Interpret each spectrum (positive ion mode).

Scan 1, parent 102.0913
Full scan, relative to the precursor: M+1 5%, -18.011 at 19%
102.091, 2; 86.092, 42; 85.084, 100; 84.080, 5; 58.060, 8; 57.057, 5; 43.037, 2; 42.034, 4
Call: Ion formula C5H12NO+; adduct and structure open. May be an in-source fragment. Much of the strong signal is not assigned to this ion. Observed at 419 s. Collision energy 35.

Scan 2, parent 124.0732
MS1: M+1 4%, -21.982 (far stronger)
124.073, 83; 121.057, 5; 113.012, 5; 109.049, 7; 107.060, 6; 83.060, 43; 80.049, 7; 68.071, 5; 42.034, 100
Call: C5H11NNaO+; most likely C5H11NO as [M+Na]+. No structure assigned. This ion alone may not settle the call. Observed at 420 s. Collision energy 35.
Peak formulas, by exact mass: 42.034 C2H4N+ loss of C3H7NaO; 124.073 C5H11NNaO+ (precursor)

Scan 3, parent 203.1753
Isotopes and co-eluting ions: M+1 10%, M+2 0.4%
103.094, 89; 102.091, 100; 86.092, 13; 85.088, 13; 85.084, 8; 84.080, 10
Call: Ion formula C10H23N2O2+; adduct and structure open. This scan alone may not settle the call. Observed at 420 s. Collision energy 35.
Peak formulas, by exact mass: 84.080 C5H10N+ loss of C5H13NO2; 102.091 C5H12NO+ loss of C5H11NO

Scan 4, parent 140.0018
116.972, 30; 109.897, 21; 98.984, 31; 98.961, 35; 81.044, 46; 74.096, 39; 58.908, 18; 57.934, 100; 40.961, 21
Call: Reads as inorganic or metal-containing ion. The spectrum may be mixed. Observed at 420 s. Collision energy 35.

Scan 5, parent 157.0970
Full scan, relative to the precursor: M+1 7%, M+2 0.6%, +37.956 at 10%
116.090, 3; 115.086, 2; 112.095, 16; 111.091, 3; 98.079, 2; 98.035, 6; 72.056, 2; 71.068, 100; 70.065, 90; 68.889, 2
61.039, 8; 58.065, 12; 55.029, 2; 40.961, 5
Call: Ion formula C7H13N2O2+; adduct and structure open. Much of the strong signal is not assigned to this ion. Observed at 420 s. Collision energy 35.

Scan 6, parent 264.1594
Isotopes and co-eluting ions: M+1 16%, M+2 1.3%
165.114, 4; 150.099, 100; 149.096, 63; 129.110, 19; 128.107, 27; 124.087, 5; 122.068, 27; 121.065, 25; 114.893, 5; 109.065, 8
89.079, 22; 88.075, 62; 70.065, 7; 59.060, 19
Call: C15H22NO3+; most likely C15H21NO3 as [M+H]+. No structure assigned. Much of the strong signal is not assigned to this ion. Observed at 421 s. Collision energy 35.

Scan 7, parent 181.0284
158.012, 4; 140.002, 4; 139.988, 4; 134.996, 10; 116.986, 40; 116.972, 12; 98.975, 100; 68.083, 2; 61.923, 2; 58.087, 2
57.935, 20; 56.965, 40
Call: Reads as inorganic or metal-containing ion. Observed at 422 s. Collision energy 35.

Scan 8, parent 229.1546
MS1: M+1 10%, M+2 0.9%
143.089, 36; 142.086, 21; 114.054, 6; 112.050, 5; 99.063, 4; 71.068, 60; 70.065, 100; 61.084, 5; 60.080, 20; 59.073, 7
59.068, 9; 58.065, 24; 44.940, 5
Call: [M]+ of C11H21N2O3; a weak lead is Tmap, CC(C(=O)N1CCCC1C(=O)[O-])[N+](C)(C)C or something close to it. Class: Carboxylic acids and derivatives. Observed at 423 s. Collision energy 35.
Ranked candidates for C11H20N2O3 [M]+: 0.50 Tmap, CC(C(=O)N1CCCC1C(=O)[O-])[N+](C)(C)C; 0.50 not listed
Peak formulas, by exact mass: 58.065 C3H8N+ loss of C8H13NO3; 60.080 C3H10N+ loss of C8H11NO3; 70.065 C4H8N+ loss of C7H13NO3; 114.054 C5H8NO2+ loss of C6H13NO; 142.086 C7H12NO2+ loss of C4H9NO

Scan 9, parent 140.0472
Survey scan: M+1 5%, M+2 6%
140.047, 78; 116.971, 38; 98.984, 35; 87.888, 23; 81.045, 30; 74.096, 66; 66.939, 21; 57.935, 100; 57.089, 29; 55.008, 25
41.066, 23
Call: Ion formula C5H11KNO+; adduct and structure open. This ion alone may not settle the call. Much of the strong signal is not assigned to this ion. Observed at 423 s. Collision energy 35.

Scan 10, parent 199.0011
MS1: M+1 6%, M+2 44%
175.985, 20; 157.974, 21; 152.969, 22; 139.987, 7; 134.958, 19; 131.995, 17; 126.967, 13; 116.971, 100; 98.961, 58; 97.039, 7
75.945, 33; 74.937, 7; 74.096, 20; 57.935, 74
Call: Reads as inorganic or metal-containing ion. Observed at 424 s. Collision energy 35.

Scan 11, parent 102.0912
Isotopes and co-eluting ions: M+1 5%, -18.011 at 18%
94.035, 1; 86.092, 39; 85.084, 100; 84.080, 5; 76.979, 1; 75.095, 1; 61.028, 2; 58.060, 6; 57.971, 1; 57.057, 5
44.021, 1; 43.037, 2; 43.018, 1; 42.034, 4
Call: Ion formula C5H12NO+; adduct and structure open. This scan alone may not settle the call. Much of the strong signal is not assigned to this ion. Observed at 424 s. Collision energy 35.

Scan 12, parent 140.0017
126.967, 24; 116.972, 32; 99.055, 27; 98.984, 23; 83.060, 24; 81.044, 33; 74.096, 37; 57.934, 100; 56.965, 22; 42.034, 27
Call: Reads as inorganic or metal-containing ion. This scan alone may not settle the call. Observed at 425 s. Collision energy 35.

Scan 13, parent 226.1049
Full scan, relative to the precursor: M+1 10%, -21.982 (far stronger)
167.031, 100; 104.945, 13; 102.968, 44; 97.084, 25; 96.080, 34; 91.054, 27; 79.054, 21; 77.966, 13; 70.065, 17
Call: [M+Na]+ of C9H17NO4; best candidate, uncertain: Acetylcarnitine, CC(=O)OC(CC(=O)O)C[N+](C)(C)C. Observed at 425 s. Collision energy 35.
Ranked candidates: 0.58 Acetylcarnitine, CC(=O)OC(CC(=O)O)C[N+](C)(C)C as [M+Na]+; 0.03 C[N+](C)(C)CC(CC(=O)[O-])CC(=O)O as [M+Na]+ (in silico); 0.39 not listed
Peak formulas, by exact mass: 70.065 C4H8N+ loss of C5H9NaO4; 79.054 C6H7+ loss of C3H10NNaO4; 91.054 C7H7+ loss of C2H10NNaO4; 96.080 C6H10N+ loss of C3H7NaO4; 167.031 C6H8NaO4+ loss of C3H9N

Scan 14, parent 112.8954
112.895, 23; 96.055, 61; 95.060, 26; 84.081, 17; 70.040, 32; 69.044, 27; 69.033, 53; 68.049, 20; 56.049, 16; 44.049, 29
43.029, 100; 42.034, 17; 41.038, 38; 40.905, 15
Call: No confident match or formula. Observed at 425 s. Collision energy 35.

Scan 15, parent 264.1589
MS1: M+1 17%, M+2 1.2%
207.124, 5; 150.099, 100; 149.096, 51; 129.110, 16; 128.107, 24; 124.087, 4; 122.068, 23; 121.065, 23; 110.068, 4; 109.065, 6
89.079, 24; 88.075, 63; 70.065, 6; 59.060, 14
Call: C15H22NO3+; most likely C15H21NO3 as [M+H]+. No structure assigned. Much of the strong signal is not assigned to this ion. Observed at 426 s. Collision energy 35.

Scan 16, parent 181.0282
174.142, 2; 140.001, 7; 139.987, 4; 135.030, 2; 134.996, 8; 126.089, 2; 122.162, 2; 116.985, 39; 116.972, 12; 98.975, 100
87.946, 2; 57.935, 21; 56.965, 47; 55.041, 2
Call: Reads as inorganic or metal-containing ion. Observed at 427 s. Collision energy 35.

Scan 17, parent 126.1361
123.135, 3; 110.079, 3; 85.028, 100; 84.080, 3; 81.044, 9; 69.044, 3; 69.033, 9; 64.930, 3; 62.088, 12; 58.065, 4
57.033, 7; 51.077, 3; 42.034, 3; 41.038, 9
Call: No annotation. Observed at 427 s. Collision energy 35.

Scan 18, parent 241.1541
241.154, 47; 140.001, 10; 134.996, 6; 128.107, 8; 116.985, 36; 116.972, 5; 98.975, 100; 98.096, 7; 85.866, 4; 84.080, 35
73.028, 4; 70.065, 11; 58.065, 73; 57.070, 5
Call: Fragments with one fitting formula: 128.107 C7H14NO+, 98.096 C6H12N+, 84.080 C5H10N+, 70.065 C4H8N+, 58.065 C3H8N+. Observed at 428 s. Collision energy 35.

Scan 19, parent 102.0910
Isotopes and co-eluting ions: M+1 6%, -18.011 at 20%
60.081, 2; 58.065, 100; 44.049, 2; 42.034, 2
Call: Best ion formula, uncertain: C5H12NO+. Observed at 428 s. Collision energy 35.
Peak formulas, by exact mass: 58.065 C3H8N+ loss of C2H4O

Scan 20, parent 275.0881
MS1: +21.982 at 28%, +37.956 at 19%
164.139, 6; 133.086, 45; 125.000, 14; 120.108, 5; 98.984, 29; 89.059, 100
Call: Fragments with one fitting formula: 133.086 C6H13O3+, 89.059 C4H9O2+. Observed at 429 s. Collision energy 35.

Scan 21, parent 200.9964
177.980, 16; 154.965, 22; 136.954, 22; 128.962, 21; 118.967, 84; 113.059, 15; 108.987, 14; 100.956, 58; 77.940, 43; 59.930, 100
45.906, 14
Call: Reads as inorganic or metal-containing ion. Observed at 429 s. Collision energy 35.

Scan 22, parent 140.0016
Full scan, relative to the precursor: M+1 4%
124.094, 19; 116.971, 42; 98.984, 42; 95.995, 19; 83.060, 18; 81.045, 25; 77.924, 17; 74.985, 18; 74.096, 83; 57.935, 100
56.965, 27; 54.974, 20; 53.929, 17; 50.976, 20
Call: Reads as inorganic or metal-containing ion. This scan alone may not settle the call. Observed at 429 s. Collision energy 35.

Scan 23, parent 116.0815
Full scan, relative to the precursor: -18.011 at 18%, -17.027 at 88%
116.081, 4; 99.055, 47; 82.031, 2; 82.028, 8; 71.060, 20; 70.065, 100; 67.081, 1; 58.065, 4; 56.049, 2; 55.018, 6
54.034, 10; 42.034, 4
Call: Ion formula C4H10N3O+; adduct and structure open. Observed at 430 s. Collision energy 35.

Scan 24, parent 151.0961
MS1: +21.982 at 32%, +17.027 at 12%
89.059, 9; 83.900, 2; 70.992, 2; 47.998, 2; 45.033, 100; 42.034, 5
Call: Likely Triethylene glycol, OCCOCCOCCO (C6H14O4, [M+H]+). Class: Organooxygen compounds. Observed at 430 s. Collision energy 35.
Ranked candidates for C6H14O4 [M+H]+: 0.77 Triethylene glycol, OCCOCCOCCO; 0.23 not listed
Peak formulas, by exact mass: 45.033 C2H5O+ loss of C4H10O3; 89.059 C4H9O2+ (piece *CCOCCO)

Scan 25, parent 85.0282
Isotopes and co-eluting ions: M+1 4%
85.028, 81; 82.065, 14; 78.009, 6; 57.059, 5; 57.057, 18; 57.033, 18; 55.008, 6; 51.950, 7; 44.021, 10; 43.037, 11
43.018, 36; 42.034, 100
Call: Ion formula C4H5O2+; adduct and structure open. May be an in-source fragment. Observed at 430 s. Collision energy 35.

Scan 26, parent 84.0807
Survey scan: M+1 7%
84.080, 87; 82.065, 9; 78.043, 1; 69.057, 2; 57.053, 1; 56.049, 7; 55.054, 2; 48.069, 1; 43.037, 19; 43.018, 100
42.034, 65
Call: Best ion formula, uncertain: C5H10N+. Observed at 431 s. Collision energy 35.

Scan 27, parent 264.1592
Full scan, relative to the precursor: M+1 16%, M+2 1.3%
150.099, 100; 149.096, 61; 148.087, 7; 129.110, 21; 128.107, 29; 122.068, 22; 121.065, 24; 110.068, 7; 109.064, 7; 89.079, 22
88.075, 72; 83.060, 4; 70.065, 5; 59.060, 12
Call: C15H22NO3+; most likely C15H21NO3 as [M+H]+. No structure assigned. Observed at 431 s. Collision energy 35.
Ranked candidates for C15H21NO3 [M+H]+: 0.27 1-(4-methoxyphenyl)-2-methyl-2-morpholin-4-ylpropan-1-one, COc1ccc(C(=O)C(C)(C)N2CCOCC2)cc1; 0.05 1-(3-methoxyphenyl)-2-methyl-2-morpholin-4-ylpropan-1-one, COc1cccc(C(=O)C(C)(C)N2CCOCC2)c1; 0.04 2-(4-methoxyphenyl)-2-methyl-1-morpholin-4-ylpropan-1-one, COc1ccc(C(C)(C)C(=O)N2CCOCC2)cc1; 0.64 not listed
Peak formulas, by exact mass: 70.065 C4H8N+ loss of C11H14O3; 88.075 C4H10NO+ loss of C11H12O2; 109.064 C7H9O+ loss of C8H13NO2; 121.065 C8H9O+ loss of C7H13NO2; 128.107 C7H14NO+ loss of C8H8O2; 149.096 C10H13O+ loss of C5H9NO2

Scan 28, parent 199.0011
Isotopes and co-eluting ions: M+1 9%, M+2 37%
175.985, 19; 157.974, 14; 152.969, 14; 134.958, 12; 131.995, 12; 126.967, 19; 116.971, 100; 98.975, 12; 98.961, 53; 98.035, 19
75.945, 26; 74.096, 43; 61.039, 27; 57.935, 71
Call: Reads as inorganic or metal-containing ion. Observed at 434 s. Collision energy 35.

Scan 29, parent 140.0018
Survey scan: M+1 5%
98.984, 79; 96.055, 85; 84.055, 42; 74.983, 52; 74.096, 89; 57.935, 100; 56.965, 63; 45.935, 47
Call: Reads as inorganic or metal-containing ion. Observed at 434 s. Collision energy 35.

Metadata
Organism: Homo sapiens
Mass spectrometer: Thermo Orbitrap Fusion Lumos Tribrid
Clinical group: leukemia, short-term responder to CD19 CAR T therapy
Material: bone marrow serum
Time: day 28 after CAR T infusion
Method: HILIC positive
Treatment: CD19 CAR T cell therapy
Sample metadata: sample source: Bone marrow serum
Data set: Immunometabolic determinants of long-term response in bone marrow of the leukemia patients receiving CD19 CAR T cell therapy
